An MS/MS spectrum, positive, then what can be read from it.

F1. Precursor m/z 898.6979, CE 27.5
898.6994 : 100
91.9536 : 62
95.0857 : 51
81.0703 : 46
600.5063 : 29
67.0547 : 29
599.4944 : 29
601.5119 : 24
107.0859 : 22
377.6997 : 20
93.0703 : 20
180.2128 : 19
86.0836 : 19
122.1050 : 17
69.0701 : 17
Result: Best ion formula, uncertain: C57H94NaO6+. What was isolated is the M+1 isotope of that ion. The spectrum may be mixed. RT 19.4 min.

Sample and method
Mass spectrometer: Thermo Q Exactive Orbitrap
Run type: pooled QC
Run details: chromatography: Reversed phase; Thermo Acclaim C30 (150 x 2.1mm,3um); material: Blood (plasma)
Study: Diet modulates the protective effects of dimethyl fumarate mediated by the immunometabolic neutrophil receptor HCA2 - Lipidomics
